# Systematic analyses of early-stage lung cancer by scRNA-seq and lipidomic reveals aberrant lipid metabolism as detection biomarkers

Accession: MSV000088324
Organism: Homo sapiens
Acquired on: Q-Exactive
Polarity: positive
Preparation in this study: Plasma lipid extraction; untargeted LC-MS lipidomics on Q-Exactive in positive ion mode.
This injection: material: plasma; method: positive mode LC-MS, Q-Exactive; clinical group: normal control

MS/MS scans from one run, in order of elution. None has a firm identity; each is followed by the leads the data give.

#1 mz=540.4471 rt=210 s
strong (>30%): 89.060 59.061 133.086 523.421 [C28H59O8+]
medium (5-30%): 57.071 [C4H9+] 71.086 [C5H11+] 73.029 [C3H5O2+] 88.113 91.934 100.113 85.102 [C6H13+] 327.203 [C14H31O8+] 177.112 91.928 403.912 102.128 97.102 [C7H13+]
weak (<5%): 450.022
What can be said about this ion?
Ion formula probably C28H62NO8+.
Candidates for C28H58O8 [M+NH4]+, with the chance of each: 41% CCCCCCCCCCCCCCOCCOCCOCCOCCOCCOCCOCCO | 59% none of these

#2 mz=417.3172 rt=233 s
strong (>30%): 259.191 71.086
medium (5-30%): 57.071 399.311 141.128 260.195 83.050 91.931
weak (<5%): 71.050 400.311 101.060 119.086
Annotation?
Low-mass fragments fit 71.086 C5H11+, 57.071 C4H9+.

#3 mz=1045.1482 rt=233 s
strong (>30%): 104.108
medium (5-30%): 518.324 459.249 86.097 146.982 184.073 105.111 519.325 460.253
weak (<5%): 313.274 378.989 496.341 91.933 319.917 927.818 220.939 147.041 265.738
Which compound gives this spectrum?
Low-mass fragments fit 104.108 C5H14NO+, 86.097 C5H12N+.

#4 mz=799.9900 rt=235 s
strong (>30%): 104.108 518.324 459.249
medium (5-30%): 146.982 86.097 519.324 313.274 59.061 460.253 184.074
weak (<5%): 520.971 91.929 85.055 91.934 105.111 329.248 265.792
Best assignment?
Low-mass fragments fit 104.108 C5H14NO+, 86.097 C5H12N+, 59.061 C2H7N2+.

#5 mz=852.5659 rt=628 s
strong (>30%): 184.074 [C5H15NO4P+]
medium (5-30%): 575.504 [C37H67O4+] 86.097 91.933 81.070 [C6H9+] 95.086 [C7H11+] 125.000 [C2H6O4P+] 576.508
weak (<5%): 67.055 109.101 71.086 104.107 373.958 146.982 392.843 264.142 525.807 138.940
Which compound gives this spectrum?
Ion formula probably C43H83NO13P+. Likely class: Glycerophospholipids. A better scan would help confirm this.

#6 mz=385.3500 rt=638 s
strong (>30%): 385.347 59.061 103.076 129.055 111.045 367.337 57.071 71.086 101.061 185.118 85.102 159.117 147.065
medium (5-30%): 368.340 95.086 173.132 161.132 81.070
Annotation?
Low-mass fragments fit 95.086 C7H11+, 85.102 C6H13+, 81.070 C6H9+, 71.086 C5H11+, 59.061 C2H7N2+, 57.071 C4H9+.

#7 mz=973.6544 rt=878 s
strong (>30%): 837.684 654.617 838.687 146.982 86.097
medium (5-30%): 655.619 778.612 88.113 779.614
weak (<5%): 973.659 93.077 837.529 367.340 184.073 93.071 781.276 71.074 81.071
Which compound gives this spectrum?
Low-mass fragments fit 88.113 C5H14N+, 86.097 C5H12N+.

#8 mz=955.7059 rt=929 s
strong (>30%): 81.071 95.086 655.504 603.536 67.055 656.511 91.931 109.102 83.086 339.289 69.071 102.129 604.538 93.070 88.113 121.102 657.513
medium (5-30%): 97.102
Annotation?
Low-mass fragments fit 121.102 C9H13+, 109.102 C8H13+, 102.129 C6H16N+, 97.102 C7H13+, 95.086 C7H11+, 93.070 C7H9+, 88.113 C5H14N+, 83.086 C6H11+, 81.071 C6H9+, 69.071 C5H9+, 67.055 C5H7+.

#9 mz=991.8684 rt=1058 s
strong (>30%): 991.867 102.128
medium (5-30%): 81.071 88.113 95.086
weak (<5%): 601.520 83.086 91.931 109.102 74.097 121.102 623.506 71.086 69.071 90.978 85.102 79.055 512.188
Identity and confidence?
Composition C63H116NaO6+; not identified further. Another ion of the same compound would help confirm this.

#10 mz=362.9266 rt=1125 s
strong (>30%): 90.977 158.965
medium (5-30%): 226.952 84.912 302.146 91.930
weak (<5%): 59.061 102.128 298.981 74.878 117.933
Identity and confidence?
Reads as inorganic or metal-containing ion.
